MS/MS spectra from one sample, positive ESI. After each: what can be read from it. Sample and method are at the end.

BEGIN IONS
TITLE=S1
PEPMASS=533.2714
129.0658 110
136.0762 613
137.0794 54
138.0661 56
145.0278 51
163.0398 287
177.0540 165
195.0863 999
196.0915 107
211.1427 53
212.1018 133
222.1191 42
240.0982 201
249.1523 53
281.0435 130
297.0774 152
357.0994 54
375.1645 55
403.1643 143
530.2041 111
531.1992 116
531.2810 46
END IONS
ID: Low-mass fragments fit 136.0762 C8H10NO+, 129.0658 C5H9N2O2+. Commonly read as 136.0762 (tyrosine immonium), though other structures fit. No formula scored well. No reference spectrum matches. Retention time: 201 s.

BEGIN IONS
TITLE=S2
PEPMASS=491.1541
137.0226 999 C7H5O3+
137.0587 53 C8H9O2+
138.0254 96
139.0365 28
143.0491 37
161.0593 140 C10H9O2+
162.0669 35
163.0374 82
163.0738 22
177.0533 32
187.0372 24
189.0545 387 C11H9O3+
190.0580 50
207.0630 92
257.0832 26
269.0806 33
271.0963 222 C16H15O4+
272.0997 39
297.0753 110 C17H13O5+
299.0876 34
488.2061 29
489.1728 26
END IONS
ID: Tentative composition C24H27O11+. (p = 0.75). Retention time: 203 s.

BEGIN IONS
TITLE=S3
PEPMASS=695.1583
163.0395 260 C9H7O3+
164.0422 87
177.0547 153 C10H9O3+
240.0899 54
244.1259 48
283.0581 118
284.0645 78
325.0721 144 C9H18NaO11+
326.0746 95
326.1036 55
327.1314 123
337.0978 72
341.1782 125
359.0733 999 C16H16NaO8+
360.0778 263
364.1841 49
391.1012 57
422.2045 105
519.2617 55
692.2265 56
692.3129 70
693.2819 51
END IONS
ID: Tentative composition C32H32NaO16+. This ion alone may not settle the call. (p = 0.90). Retention time: 203 s.

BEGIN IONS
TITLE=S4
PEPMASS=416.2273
81.0685 41
84.0798 35
115.0385 86 C5H7O3+
123.1172 189 C9H15+
136.0737 36
145.0491 416 C6H9O4+
146.0544 45
155.0444 80
159.0643 160 C7H11O4+
162.0745 74
163.0403 56
176.0916 36
195.0912 101
202.1066 999 C9H16NO4+
203.1112 60
216.1227 371 C10H18NO4+
217.1236 63
223.1068 38
228.1240 72
414.1526 80
414.1985 61
416.2252 181 C20H34NO8+ precursor
END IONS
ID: C20H34NO8+; most likely C20H33NO8 as [M+H]+. No structure assigned. A better scan would help confirm this. (p = 0.89). Retention time: 206 s.

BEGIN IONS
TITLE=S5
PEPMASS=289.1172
133.0733 23
148.0766 38
149.0694 24
163.0382 29
172.0749 24
183.0903 28
189.0528 20
211.0866 21
213.1011 118 C13H13N2O+ loss of C2H4O3
214.0768 24
214.1002 24
215.0846 45
216.0989 19
228.0894 21
229.0964 999 C13H13N2O2+ loss of C2H4O2
230.1049 415 C13H14N2O2+•
231.1077 56
243.1115 84 C14H15N2O2+ loss of CH2O2
271.1113 49
273.0949 24
287.1414 25
289.1176 321 C15H17N2O4+ precursor
END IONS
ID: C15H17N2O4+; most likely C15H16N2O4 as [M+H]+. No structure assigned. (p = 0.78). Retention time: 213 s.

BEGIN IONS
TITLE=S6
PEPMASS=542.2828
86.0972 681 C5H12N+
134.0453 226
157.1353 179
163.0400 627
177.0573 250 C13H7N+•
186.0892 214
188.0683 173
195.0863 851
197.1270 610
205.0814 622 C7H13N2O5+
214.1057 177
225.1246 212 C14H15N3+•
255.0625 195 C13H9N3O3+•
267.1237 228
277.1165 189
281.0421 228
338.2067 999 C17H28N3O4+
366.2405 755
384.2502 635
539.1141 315
539.1787 321
540.2282 580
END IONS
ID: C24H40N5O9+; most likely C24H39N5O9 as [M+H]+. No structure assigned. A better scan would help confirm this. (p = 0.84). Retention time: 232 s.

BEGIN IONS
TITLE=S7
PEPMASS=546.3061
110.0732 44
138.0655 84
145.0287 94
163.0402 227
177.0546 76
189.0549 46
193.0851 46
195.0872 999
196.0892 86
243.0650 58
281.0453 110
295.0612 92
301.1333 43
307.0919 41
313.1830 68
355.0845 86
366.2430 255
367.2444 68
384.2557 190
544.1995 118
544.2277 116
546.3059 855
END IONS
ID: Precursor loses C6H12O6 to 366.2430. Low-mass fragments fit 138.0655 C6H8N3O+. No formula scored well. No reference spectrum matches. Retention time: 234 s.

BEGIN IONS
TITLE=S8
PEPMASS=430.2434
81.0340 32
84.0829 27
99.0452 85
102.0908 34
115.0391 167 C5H7O3+ from *C(=O)CCC(=O)OC
123.1161 137 C9H15+
128.1060 28
147.0404 36
159.0644 318 C7H11O4+ from *CCOC(=O)CCC(=O)OC
160.0690 50
176.0883 41
185.0554 26
187.0745 35
195.0903 41
197.0628 65
216.1226 999 C10H18NO4+
217.1237 115
242.1399 59
243.0613 58
428.1456 46
428.2061 48
430.2426 89 C21H36NO8+ precursor
END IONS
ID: [M+H]+ of C21H35NO8, probably COC(=O)CCC(=O)OCCN1C(C)(C)CC(OC(=O)CCC(=O)OC)CC1(C)C. Likely class: Carboxylic acids and derivatives. (p = 0.76). Retention time: 234 s.
Structure candidates for C21H35NO8 [M+H]+, most likely first: COC(=O)CCC(=O)OCCN1C(C)(C)CC(OC(=O)CCC(=O)OC)CC1(C)C (76%) | not listed (24%)

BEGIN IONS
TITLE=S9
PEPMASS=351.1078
89.0395 19
111.0429 30
117.0341 133 C8H5O+
134.0369 15
135.0440 11
139.0382 14
145.0283 664 C9H5O2+
145.1018 11
146.0307 45
149.0591 116 C9H9O2+
163.0374 26
177.0544 999 C10H9O3+
178.0586 90
179.0608 22
195.0616 13
201.0918 12
351.1091 28 C17H19O8+ precursor
END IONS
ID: Composition C17H19O8+; not identified further. (p = 1.00). Retention time: 235 s.
Structure candidates, most likely first: 3-O-Feruloylquinic acid, COc1cc(C=CC(=O)OC2CC(O)(C(=O)O)CC(O)C2O)ccc1O as [M+H-H2O]+ (30%) | 3-Feruloyl-1,5-quinolactone, COc1cc(C=CC(=O)OC2CC3(O)CC(OC3=O)C2O)ccc1O as [M+H]+ (10%) | 4-Feruloyl-1,5-quinolactone, COc1cc(C=CC(=O)OC2C(O)CC3(O)CC2OC3=O)ccc1O as [M+H]+ (8%) | 4-Feruloylquinic acid, COc1cc(C=CC(=O)OC2C(O)CC(O)(C(=O)O)CC2O)ccc1O as [M+H-H2O]+ (7%) | COc1cc(C=CC(=O)OC2CC(C(=O)O)=CC(O)C2O)ccc1O as [M+H]+ (4%) | not listed (41%)

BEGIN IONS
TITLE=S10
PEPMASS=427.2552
84.0458 122
86.0968 998 C5H12N+
87.0994 101
125.0267 37
129.0674 73
141.0641 54
150.0544 35
163.0390 225 C9H7O3+
177.0538 64 C10H9O3+
183.1507 41
197.1277 999 C10H17N2O2+
198.1315 125
199.1822 38
203.1387 355 C9H19N2O3+
204.1390 33
225.1212 196
231.1702 37
245.0856 39
338.2022 55
366.1457 38
408.1437 42
425.1797 37
END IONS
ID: C20H35N4O6+; most likely C20H34N4O6 as [M+H]+. No structure assigned. (p = 0.82). Retention time: 240 s.
Structure candidates for C20H34N4O6 [M+H]+, most likely first: CC(C)CC(NC(=O)C(CC(C)C)NC(=O)C1CCC(=O)N1)C(=O)NC(C)C(=O)O (in silico) (7%) | CCC(C)C(NC(=O)C1CCC(=O)N1)C(=O)NC(C(=O)NC(C)C(=O)O)C(C)CC (in silico) (5%) | CCC(C)C(NC(=O)C1CCC(=O)N1)C(=O)NC(CC(C)C)C(=O)NC(C)C(=O)O (in silico) (3%) | not listed (85%)

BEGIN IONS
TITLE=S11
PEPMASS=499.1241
98.0964 59
120.0816 61
135.0422 125
145.0303 127
163.0393 999 C9H7O3+
164.0448 95
177.0543 125 C10H9O3+
246.1134 76
283.1113 56 C21H15O+
309.0885 87
311.1052 69 C22H15O2+
319.0825 138 C16H15O7+
320.0839 81
478.1550 79
496.1651 76
496.2158 85
497.1460 74
497.1930 87
497.2466 73
END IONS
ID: Composition C25H23O11+; not identified further. A better scan would help confirm this. (p = 0.96). Retention time: 240 s.
Structure candidates, most likely first: 3,4-Dicaffeoyl-1,5-quinolactone, O=C(C=Cc1ccc(O)c(O)c1)OC1CC2(O)CC(OC2=O)C1OC(=O)C=Cc1ccc(O)c(O)c1 as [M+H]+ (6%) | Isochlorogenic acid A, O=C(C=Cc1ccc(O)c(O)c1)OC1CC(O)(C(=O)O)CC(OC(=O)C=Cc2ccc(O)c(O)c2)C1O as [M+H-H2O]+ (4%) | not listed (90%)

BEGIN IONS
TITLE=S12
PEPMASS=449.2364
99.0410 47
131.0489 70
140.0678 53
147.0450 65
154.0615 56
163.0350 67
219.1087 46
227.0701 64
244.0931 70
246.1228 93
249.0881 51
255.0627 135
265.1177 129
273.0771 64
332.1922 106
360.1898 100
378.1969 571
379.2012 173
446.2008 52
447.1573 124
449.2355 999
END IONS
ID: Composition C20H34N4NaO6+; not identified further. This ion alone may not settle the call. Retention time: 240 s.

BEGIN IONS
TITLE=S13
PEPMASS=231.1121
109.0751 21
115.0528 26
119.0471 16
121.0752 244 C7H9N2+
123.0465 25
137.0597 21
147.0432 17
159.0943 20
163.0395 16
173.0646 17
187.0851 16
198.0768 17
199.0862 191 C12H11N2O+ loss of CH4O
200.0581 54
200.0892 15
201.0764 16
204.1009 16
214.0728 16
215.0813 999 C12H11N2O2+ loss of CH4
216.0869 398
217.0890 15
231.1133 334 C13H15N2O2+ precursor
END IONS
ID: C13H15N2O2+; most likely C13H14N2O2 as [M+H]+. No structure assigned. (p = 0.86). Retention time: 241 s.
Structure candidates for C13H14N2O2 [M+H]+, most likely first: 2-methoxy-4-[(E)-2-(5-methyl-1H-pyrazol-3-yl)ethenyl]phenol, COc1cc(C=Cc2cc(C)[nH]n2)ccc1O (8%) | 3-methoxy-4-[(E)-2-(5-methyl-1H-pyrazol-3-yl)ethenyl]phenol, COc1cc(O)ccc1C=Cc1cc(C)[nH]n1 (5%) | 2-methoxy-5-[2-(5-methyl-1H-pyrazol-3-yl)ethenyl]phenol, COc1ccc(C=Cc2cc(C)[nH]n2)cc1O (4%) | not listed (83%)

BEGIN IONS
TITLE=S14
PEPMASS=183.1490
72.0815 999 C4H10N+
73.0853 66
109.0760 101 C6H9N2+ loss of C4H10O
133.0724 43
137.0717 519
138.0743 154
151.0838 99
152.0942 209
153.0963 43
181.1322 99
END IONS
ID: Composition C10H19N2O+; not identified further. A better scan would help confirm this. (p = 0.90). Retention time: 245 s.

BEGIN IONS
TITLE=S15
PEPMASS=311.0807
92.0497 96 C6H6N+ from *c1ccc(N)cc1
93.0562 15
108.0443 407 C6H6NO+
109.0469 24
110.0604 21
124.0512 16
127.0499 46 C5H7N2O2+
140.0450 13
141.0528 53
154.0609 116 C6H8N3O2+ from *Nc1cc(OC)nc(OC)n1
155.0677 67
156.0112 353 C6H6NO2S+ from *S(=O)(=O)c1ccc(N)cc1
156.0764 999 C6H10N3O2+ from *Nc1cc(OC)nc(OC)n1
157.0142 14
157.0488 36
157.0795 53
173.0581 88
218.0223 75 C6H8N3O4S+ from *S(=O)(=O)Nc1cc(OC)nc(OC)n1
230.0796 52
245.1033 109 C12H13N4O2+ loss of H2O2S
246.1048 12
311.0807 157 C12H15N4O4S+ precursor
END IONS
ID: [M+H]+ of C12H14N4O4S, probably Sulfadimethoxine, COc1cc(NS(=O)(=O)c2ccc(N)cc2)nc(OC)n1. Likely class: Benzene and substituted derivatives. (p = 0.79). Retention time: 261 s.
Structure candidates for C12H14N4O4S [M+H]+, most likely first: Sulfadimethoxine, COc1cc(NS(=O)(=O)c2ccc(N)cc2)nc(OC)n1 (79%) | sulphamoprine, COc1cc(OC)nc(NS(=O)(=O)c2ccc(N)cc2)n1 (9%) | Sulfadoxine, COc1ncnc(NS(=O)(=O)c2ccc(N)cc2)c1OC (5%) | not listed (7%)

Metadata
Source: Coffea arabica
Instrument: maXis
Study design: Coffee products (ground, whole-bean and brewed) were profiled by untargeted LC-MS/MS as part of a food metabolomics class project. The design compares solid coffee extracts with brewed liquid coffee extracts across commercial products.
Method: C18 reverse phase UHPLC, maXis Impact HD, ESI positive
Latitude and longitude as deposited: 32.87 N, 117.23 W
Material: brewed liquid coffee
Coffee form: ground
Extract: ethanol-water (9:1)
Title: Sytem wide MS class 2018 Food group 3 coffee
Keywords: coffee, food, GFOP
Repository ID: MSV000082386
